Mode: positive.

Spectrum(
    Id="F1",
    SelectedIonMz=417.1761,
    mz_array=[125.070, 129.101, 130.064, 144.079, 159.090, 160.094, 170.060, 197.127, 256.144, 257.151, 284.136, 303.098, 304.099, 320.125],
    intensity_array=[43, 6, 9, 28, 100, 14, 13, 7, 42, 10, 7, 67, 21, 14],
    annotation=["C6H9N2O+", "C6H13N2O+", "C9H8N+", "C10H10N+", "C10H11N2+", "", "C11H8NO+", "C10H17N2O2+", "C15H18N3O+ (C5H7NO5 lost)", "C17H21O2+ (C3H4N4O4 lost)", "C16H18N3O2+ (C4H7NO4 lost)", "", "", ""]
)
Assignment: Likely O=C(O)CC(NC(=O)C(Cc1c[nH]c2ccccc12)NC(=O)C1CCCN1)C(=O)O or a close isomer (C20H24N4O6, [M+H]+). (p = 0.74). Eluted at 121 s.
Possible structures for C20H24N4O6 [M+H]+ (probability): O=C(O)CC(NC(=O)C(Cc1c[nH]c2ccccc12)NC(=O)C1CCCN1)C(=O)O 74% | other 26%

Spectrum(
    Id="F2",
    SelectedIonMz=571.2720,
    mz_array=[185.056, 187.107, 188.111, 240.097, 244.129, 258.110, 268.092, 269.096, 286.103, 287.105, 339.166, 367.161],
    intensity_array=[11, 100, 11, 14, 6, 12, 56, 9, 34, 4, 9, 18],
    annotation=["", "C8H15N2O3+", "", "C10H14N3O4+", "", "", "C11H14N3O5+", "", "C11H16N3O6+", "", "", ""]
)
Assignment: Ion C24H39N6O10+, likely [M+H]+ of C24H38N6O10; structure open. (p = 0.81). Eluted at 122 s.

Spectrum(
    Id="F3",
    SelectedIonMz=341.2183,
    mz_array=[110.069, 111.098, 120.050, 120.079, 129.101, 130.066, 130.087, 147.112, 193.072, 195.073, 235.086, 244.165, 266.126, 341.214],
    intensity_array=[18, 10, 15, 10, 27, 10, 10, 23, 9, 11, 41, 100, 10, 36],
    annotation=["", "", "", "C8H10N+", "C6H13N2O+", "", "C6H12NO2+", "C6H15N2O2+ (C10H14N2O2 lost)", "", "", "", "C11H22N3O3+ (C5H7NO lost)", "", "C16H29N4O4+ precursor"]
)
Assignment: Ion C16H29N4O4+, likely [M+H]+ of C16H28N4O4; structure open. This scan alone may not settle the call. (p = 0.77). Eluted at 128 s.
Possible structures for C16H28N4O4 [M+H]+ (probability): prolylprolyllysine, NCCCCC(NC(=O)C1CCCN1C(=O)C1CCCN1)C(=O)O 14% | other 86%

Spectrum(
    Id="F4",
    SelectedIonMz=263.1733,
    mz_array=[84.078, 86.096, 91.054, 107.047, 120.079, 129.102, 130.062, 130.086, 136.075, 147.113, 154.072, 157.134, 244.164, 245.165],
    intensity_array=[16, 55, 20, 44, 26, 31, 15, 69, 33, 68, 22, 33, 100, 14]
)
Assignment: Low-mass fragments fit 91.054 C7H7+, 86.096 C5H12N+. Formula: undetermined. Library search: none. Eluted at 129 s.

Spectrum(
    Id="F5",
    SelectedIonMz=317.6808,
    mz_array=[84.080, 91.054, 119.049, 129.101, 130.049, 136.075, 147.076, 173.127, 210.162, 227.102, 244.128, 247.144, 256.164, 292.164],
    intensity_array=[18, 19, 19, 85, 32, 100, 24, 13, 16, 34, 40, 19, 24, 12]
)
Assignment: Low-mass fragments fit 91.054 C7H7+, 84.080 C5H10N+. Formula: undetermined. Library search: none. Eluted at 132 s.

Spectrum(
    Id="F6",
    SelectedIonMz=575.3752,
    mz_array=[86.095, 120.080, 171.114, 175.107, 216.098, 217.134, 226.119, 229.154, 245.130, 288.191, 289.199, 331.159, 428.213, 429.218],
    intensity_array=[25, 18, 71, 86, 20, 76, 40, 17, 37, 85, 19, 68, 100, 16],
    annotation=["C5H12N+", "C8H10N+", "", "C7H15N2O3+", "", "C13H17N2O+", "", "C11H21N2O3+", "C19H17+", "C13H26N3O4+", "", "C13H23N4O6+", "", ""]
)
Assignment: Best ion formula, uncertain: C26H51N6O8+. (p = 0.82). Eluted at 132 s.

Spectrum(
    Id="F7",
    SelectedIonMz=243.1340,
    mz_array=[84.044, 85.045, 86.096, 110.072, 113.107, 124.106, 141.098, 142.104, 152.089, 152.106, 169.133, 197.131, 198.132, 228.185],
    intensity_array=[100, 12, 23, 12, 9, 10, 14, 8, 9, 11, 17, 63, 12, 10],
    annotation=["C4H6NO+ (C7H13NO3 lost)", "", "C5H12N+ (C6H7NO4 lost)", "", "C6H13N2+ (C5H6O4 lost)", "", "", "", "", "C9H14NO+ (C2H5NO3 lost)", "C9H17N2O+ (C2H2O3 lost)", "", "", ""]
)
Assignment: Ion C11H19N2O4+, likely [M+H]+ of C11H18N2O4; structure open. (p = 0.85). Eluted at 133 s.
Possible structures for C11H18N2O4 [M+H]+ (probability): Pyroglutamylleucine, CC(C)CC(NC(=O)C1CCC(=O)N1)C(=O)O 20% | PyroglutamylIsoleucine, CCC(C)C(NC(=O)C1CCC(=O)N1)C(=O)O 5% | other 75%

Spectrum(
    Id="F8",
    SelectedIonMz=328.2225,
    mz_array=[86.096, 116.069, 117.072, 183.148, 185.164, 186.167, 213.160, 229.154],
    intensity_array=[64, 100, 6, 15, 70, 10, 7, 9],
    annotation=["C5H12N+", "C5H10NO2+", "", "C10H19N2O+ (C6H11NO3 lost)", "C10H21N2O+ (C6H9NO3 lost)", "", "C11H21N2O2+ (C5H9NO2 lost)", "C11H21N2O3+ (C5H9NO lost)"]
)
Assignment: [M+H]+ of C16H29N3O4; a weak lead is Ile-Val-Pro, CCC(C)C(N)C(=O)NC(C(=O)N1CCCC1C(=O)O)C(C)C or something close to it. (p = 0.52). Eluted at 136 s.
Possible structures for C16H29N3O4 [M+H]+ (probability): Val-Leu-Pro, CC(C)CC(NC(=O)C(N)C(C)C)C(=O)N1CCCC1C(=O)O 29% | Val-Ile-Pro, CCC(C)C(NC(=O)C(N)C(C)C)C(=O)N1CCCC1C(=O)O 14% | Ile-Val-Pro, CCC(C)C(N)C(=O)NC(C(=O)N1CCCC1C(=O)O)C(C)C 6% | Leu-Val-Pro, CC(C)CC(N)C(=O)NC(C(=O)N1CCCC1C(=O)O)C(C)C 5% | other 46%

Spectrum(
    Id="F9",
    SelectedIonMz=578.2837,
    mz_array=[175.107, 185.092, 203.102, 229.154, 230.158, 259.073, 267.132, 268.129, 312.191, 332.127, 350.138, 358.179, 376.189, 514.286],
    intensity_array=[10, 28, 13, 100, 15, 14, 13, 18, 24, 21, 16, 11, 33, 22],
    annotation=["C7H15N2O3+", "C8H13N2O3+", "C8H15N2O4+", "C11H21N2O3+", "", "", "C13H19N2O4+", "", "", "C13H22N3O5S+", "C13H24N3O6S+", "", "", ""]
)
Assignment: Ion C24H44N5O9S+, likely [M+H]+ of C24H43N5O9S; structure open. (p = 0.87). Eluted at 136 s.

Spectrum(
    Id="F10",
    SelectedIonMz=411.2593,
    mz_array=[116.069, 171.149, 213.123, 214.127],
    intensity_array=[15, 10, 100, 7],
    annotation=["C5H10NO2+", "C9H19N2O+", "C10H17N2O3+ (C10H18N2O2 lost)", ""]
)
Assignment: Likely CC(C)C(N)C(=O)NC(C(=O)N1CCCC1C(=O)N1CCCC1C(=O)O)C(C)C or a close isomer (C20H34N4O5, [M+H]+). Likely class: Polypeptides. (p = 0.78). Eluted at 137 s.
Possible structures for C20H34N4O5 [M+H]+ (probability): CC(C)C(N)C(=O)NC(C(=O)N1CCCC1C(=O)N1CCCC1C(=O)O)C(C)C 78% | other 22%

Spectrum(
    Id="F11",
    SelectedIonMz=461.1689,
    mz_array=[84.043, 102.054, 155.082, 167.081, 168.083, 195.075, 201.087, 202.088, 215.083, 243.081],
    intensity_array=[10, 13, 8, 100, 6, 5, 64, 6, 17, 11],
    annotation=["C4H6NO+", "C4H8NO2+", "C7H11N2O2+", "C8H11N2O2+", "", "C9H11N2O3+", "C8H13N2O4+", "", "", ""]
)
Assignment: Best ion formula, uncertain: C18H29N4O8S+. (p = 0.85). Eluted at 137 s.

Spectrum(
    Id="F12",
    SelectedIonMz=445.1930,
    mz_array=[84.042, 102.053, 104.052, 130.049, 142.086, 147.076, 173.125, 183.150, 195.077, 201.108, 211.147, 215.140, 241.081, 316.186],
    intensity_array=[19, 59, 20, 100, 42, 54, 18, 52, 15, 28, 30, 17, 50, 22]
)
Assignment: Low-mass fragments fit 142.086 C7H12NO2+, 130.049 C5H8NO3+, 102.053 C4H8NO2+. Formula: undetermined. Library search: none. Eluted at 143 s.

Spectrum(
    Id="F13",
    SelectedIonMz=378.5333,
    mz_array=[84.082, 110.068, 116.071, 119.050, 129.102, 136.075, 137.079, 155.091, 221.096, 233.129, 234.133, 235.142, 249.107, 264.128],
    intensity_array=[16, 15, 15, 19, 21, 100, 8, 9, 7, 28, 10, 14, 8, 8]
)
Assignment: Low-mass fragments fit 129.102 C6H13N2O+, 116.071 C5H10NO2+, 84.082 C5H10N+. Formula: undetermined. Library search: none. Eluted at 145 s.

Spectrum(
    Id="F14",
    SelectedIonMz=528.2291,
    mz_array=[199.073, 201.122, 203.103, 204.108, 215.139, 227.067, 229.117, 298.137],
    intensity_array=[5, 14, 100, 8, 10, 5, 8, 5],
    annotation=["", "C9H17N2O3+", "", "", "C10H19N2O3+", "C9H11N2O5+", "C10H17N2O4+", ""]
)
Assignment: Best ion formula, uncertain: C22H34N5O10+. (p = 0.73). Eluted at 147 s.

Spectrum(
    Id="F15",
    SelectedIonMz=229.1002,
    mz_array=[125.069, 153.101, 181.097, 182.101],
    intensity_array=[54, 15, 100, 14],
    annotation=["C6H9N2O+ (C4H8OS lost)", "C8H13N2O+ (C2H4OS lost)", "C9H13N2O2+ (CH4S lost)", ""]
)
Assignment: [M+H]+ of C10H16N2O2S; a weak lead is cyclo(methionylpropyl), CSCCC1NC(=O)C2CCCN2C1=O or something close to it. (p = 0.59). Eluted at 153 s.
Possible structures for C10H16N2O2S [M+H]+ (probability): cyclo(methionylpropyl), CSCCC1NC(=O)C2CCCN2C1=O 59% | other 41%

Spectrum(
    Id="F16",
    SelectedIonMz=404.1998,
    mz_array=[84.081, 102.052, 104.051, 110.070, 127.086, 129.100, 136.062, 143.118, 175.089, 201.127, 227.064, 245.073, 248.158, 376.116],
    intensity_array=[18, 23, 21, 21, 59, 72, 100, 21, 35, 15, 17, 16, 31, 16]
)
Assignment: Low-mass fragments fit 143.118 C7H15N2O+, 84.081 C5H10N+. Tentative formulas, best first: C21H30N3O3S+ (score 0.17, explains 87%). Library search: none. Eluted at 159 s.

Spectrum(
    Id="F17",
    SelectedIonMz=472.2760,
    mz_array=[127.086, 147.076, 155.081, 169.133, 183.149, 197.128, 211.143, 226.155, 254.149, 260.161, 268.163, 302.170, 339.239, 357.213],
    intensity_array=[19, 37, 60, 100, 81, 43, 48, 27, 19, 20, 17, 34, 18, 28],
    annotation=["C6H11N2O+", "C5H11N2O3+", "C7H11N2O2+", "C9H17N2O+", "C10H19N2O+", "C10H17N2O2+", "C11H19N2O2+", "", "C12H20N3O3+", "", "C13H22N3O3+", "C13H24N3O5+ (C8H14N2O2 lost)", "", "C16H29N4O5+ (C5H9NO2 lost)"]
)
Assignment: Ion C21H38N5O7+, likely [M+H]+ of C21H37N5O7; structure open. Likely class: Polypeptides. (p = 0.80). Eluted at 160 s.

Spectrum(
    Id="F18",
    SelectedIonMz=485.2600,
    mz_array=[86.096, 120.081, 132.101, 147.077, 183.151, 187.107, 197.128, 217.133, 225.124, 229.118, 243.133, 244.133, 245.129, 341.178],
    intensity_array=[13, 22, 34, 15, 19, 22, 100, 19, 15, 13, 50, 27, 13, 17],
    annotation=["C5H12N+", "C8H10N+", "C6H14NO2+", "", "", "C8H15N2O3+", "C10H17N2O2+", "C13H17N2O+", "C11H17N2O3+", "C10H17N2O4+", "C11H19N2O4+", "C15H18NO2+", "C14H17N2O2+", ""]
)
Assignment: The ion is C22H37N4O8+. This scan alone may not settle the call. (p = 0.96). Eluted at 161 s.
Possible structures for C11H18N2O4 [2M+H]+ (probability): Pyroglutamylleucine, CC(C)CC(NC(=O)C1CCC(=O)N1)C(=O)O 30% | PyroglutamylIsoleucine, CCC(C)C(NC(=O)C1CCC(=O)N1)C(=O)O 7% | CC(C)CC1NC(=O)C(CCC(=O)O)NC1=O 3% | other 60%

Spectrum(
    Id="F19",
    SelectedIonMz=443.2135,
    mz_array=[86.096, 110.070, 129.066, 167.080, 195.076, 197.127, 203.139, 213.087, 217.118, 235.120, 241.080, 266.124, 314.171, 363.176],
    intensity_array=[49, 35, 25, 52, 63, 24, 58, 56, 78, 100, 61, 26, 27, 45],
    annotation=["C5H12N+", "C5H8N3+", "C5H9N2O2+", "C8H11N2O2+", "C9H11N2O3+", "C10H17N2O2+", "C9H19N2O3+", "C9H13N2O4+", "C9H17N2O4+", "C16H15N2+", "C10H13N2O5+", "", "", ""]
)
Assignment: Best ion formula, uncertain: C19H31N4O8+. (p = 0.80). Eluted at 164 s.

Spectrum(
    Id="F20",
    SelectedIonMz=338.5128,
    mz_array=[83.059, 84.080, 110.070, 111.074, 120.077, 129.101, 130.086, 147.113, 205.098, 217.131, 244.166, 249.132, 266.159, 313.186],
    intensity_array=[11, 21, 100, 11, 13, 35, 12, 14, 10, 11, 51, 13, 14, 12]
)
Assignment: Low-mass fragments fit 84.080 C5H10N+. Formula: undetermined. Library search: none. Eluted at 164 s.

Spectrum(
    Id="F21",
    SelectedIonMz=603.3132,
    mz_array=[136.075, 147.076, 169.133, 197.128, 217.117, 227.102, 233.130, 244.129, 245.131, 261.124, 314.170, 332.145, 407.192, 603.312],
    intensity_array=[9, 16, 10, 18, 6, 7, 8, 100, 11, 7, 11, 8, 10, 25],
    annotation=["C8H10NO+", "C5H11N2O3+", "C9H17N2O+", "C10H17N2O2+", "", "", "C18H17+", "C10H18N3O4+", "", "", "C14H24N3O5+", "", "", "C29H43N6O8+ precursor"]
)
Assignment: Likely CC(C)C(N)C(=O)N1CCCC1C(=O)NC(Cc1ccc(O)cc1)C(=O)N1CCCC1C(=O)NC(CCC(N)=O)C(=O)O or a close isomer (C29H42N6O8, [M+H]+). Likely class: Polypeptides. (p = 0.79). Eluted at 167 s.
Possible structures for C29H42N6O8 [M+H]+ (probability): CC(C)C(N)C(=O)N1CCCC1C(=O)NC(Cc1ccc(O)cc1)C(=O)N1CCCC1C(=O)NC(CCC(N)=O)C(=O)O 79% | other 21%

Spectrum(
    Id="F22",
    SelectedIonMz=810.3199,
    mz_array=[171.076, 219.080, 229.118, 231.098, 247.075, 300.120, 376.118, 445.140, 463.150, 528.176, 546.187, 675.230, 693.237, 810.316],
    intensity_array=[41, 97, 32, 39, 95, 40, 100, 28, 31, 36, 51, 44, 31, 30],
    annotation=["C7H11N2O3+", "", "", "", "", "", "", "", "", "", "", "", "", "C31H52N7O16S+ precursor"]
)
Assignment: Best ion formula, uncertain: C31H52N7O16S+. (p = 0.66). Eluted at 170 s.
Possible structures for C31H51N7O16S [M+H]+ (probability): CSCCC(NC(=O)C(N)CC(=O)O)C(=O)NC(CCC(=O)O)C(=O)NC(CO)C(=O)NC(C(=O)NC(CCC(=O)O)C(=O)NC(C(=O)O)C(C)C)C(C)O (in silico) 12% | other 88%

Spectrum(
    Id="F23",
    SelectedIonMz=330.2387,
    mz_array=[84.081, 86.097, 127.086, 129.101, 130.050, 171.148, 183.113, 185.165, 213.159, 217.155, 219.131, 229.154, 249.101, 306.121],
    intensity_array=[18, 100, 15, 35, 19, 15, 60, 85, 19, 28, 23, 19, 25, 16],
    annotation=["C5H10N+", "C5H12N+", "C6H11N2O+", "C6H13N2O+", "C5H8NO3+", "C9H19N2O+ (C7H13NO3 lost)", "C9H15N2O2+ (C7H17NO2 lost)", "C10H21N2O+ (C6H11NO3 lost)", "C11H21N2O2+ (C5H11NO2 lost)", "", "C9H19N2O4+ (C7H13N lost)", "C11H21N2O3+ (C5H11NO lost)", "", ""]
)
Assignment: Best ion formula, uncertain: C16H32N3O4+. (p = 0.58). Eluted at 170 s.
Possible structures for C16H31N3O4 [M+H]+ (probability): Ile-Val-Val, CCC(C)C(N)C(=O)NC(C(=O)NC(C(=O)O)C(C)C)C(C)C 19% | Leu-Val-Val, CC(C)CC(N)C(=O)NC(C(=O)NC(C(=O)O)C(C)C)C(C)C 11% | Val-Ile-Val, CCC(C)C(NC(=O)C(N)C(C)C)C(=O)NC(C(=O)O)C(C)C 4% | other 66%

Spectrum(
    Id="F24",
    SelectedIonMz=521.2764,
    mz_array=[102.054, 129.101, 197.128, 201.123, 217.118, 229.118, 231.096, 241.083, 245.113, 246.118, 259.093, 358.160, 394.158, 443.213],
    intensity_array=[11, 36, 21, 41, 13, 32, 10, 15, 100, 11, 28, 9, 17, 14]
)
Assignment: Low-mass fragments fit 102.054 C4H8NO2+. Formula: undetermined. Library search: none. Eluted at 172 s.

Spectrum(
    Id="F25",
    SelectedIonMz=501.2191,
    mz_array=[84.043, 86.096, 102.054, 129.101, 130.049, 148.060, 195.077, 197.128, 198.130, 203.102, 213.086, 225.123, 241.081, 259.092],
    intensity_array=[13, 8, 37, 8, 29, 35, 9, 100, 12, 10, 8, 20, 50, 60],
    annotation=["C4H6NO+", "C5H12N+", "C4H8NO2+", "C6H13N2O+", "C5H8NO3+", "C5H10NO4+", "C9H11N2O3+", "C10H17N2O2+", "", "C8H15N2O4+", "C9H13N2O4+", "C11H17N2O3+", "C10H13N2O5+", "C10H15N2O6+"]
)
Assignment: Ion C21H33N4O10+, likely [M+H]+ of C21H32N4O10; structure open. (p = 0.88). Eluted at 173 s.
Possible structures for C21H32N4O10 [M+H]+ (probability): CC(C)CC(NC(=O)C1CCC(=O)N1)C(=O)NC(CCC(=O)O)C(=O)NC(CCC(=O)O)C(=O)O (in silico) 8% | CCC(C)C(NC(=O)C1CCC(=O)N1)C(=O)NC(CCC(=O)O)C(=O)NC(CCC(=O)O)C(=O)O (in silico) 7% | other 85%

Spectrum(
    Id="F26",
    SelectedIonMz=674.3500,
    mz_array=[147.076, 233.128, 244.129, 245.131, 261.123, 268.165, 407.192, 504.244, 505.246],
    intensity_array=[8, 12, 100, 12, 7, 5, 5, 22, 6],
    annotation=["C5H11N2O3+", "C13H17N2O2+", "", "", "C14H17N2O3+", "", "", "", ""]
)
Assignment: [M+H]+ of C32H47N7O9; a weak lead is CC(N)C(=O)NC(C(=O)N1CCCC1C(=O)NC(Cc1ccc(O)cc1)C(=O)N1CCCC1C(=O)NC(CCC(N)=O)C(=O)O)C(C)C or something close to it. (p = 0.51). Eluted at 176 s.
Possible structures for C32H47N7O9 [M+H]+ (probability): CC(N)C(=O)NC(C(=O)N1CCCC1C(=O)NC(Cc1ccc(O)cc1)C(=O)N1CCCC1C(=O)NC(CCC(N)=O)C(=O)O)C(C)C 51% | other 49%

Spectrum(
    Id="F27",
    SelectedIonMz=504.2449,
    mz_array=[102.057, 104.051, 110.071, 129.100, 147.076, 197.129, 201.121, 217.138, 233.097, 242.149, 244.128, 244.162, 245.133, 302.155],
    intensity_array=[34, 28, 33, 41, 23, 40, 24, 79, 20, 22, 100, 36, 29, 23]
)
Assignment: Formula: undetermined. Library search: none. Eluted at 181 s.

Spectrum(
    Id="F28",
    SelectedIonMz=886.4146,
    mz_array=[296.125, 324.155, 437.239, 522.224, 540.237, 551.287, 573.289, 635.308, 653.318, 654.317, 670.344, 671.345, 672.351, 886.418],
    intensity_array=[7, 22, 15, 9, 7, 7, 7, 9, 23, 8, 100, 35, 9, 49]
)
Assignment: Ion C37H60N9O16+, likely [M+H]+ of C37H59N9O16; structure open. This scan alone may not settle the call. (p = 0.75). Eluted at 183 s.

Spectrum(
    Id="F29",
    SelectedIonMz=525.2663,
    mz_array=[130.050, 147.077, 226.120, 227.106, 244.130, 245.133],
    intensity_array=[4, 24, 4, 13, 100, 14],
    annotation=["C5H8NO3+", "C5H11N2O3+", "", "C15H15O2+", "", ""]
)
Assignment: Ion C23H37N6O8+, likely [M+H]+ of C23H36N6O8; structure open. Likely class: Polypeptides. (p = 0.89). Eluted at 184 s.
Possible structures for C23H36N6O8 [M+H]+ (probability): CC(C)CC(NC(=O)CNC(=O)C1CCC(=O)N1)C(=O)N1CCCC1C(=O)NC(CCC(N)=O)C(=O)O (in silico) 6% | CCC(C)C(NC(=O)CNC(=O)C1CCC(=O)N1)C(=O)N1CCCC1C(=O)NC(CCC(N)=O)C(=O)O (in silico) 4% | other 90%

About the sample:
Organism: Staphylococcus aureus
Acquired on: impact
Study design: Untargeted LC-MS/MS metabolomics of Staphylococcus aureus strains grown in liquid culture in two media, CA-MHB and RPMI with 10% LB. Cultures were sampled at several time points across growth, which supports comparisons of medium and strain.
Run details: medium: CA-MHB; time: 2.0 h; method: positive polarity, MS2; strain: LAC
Data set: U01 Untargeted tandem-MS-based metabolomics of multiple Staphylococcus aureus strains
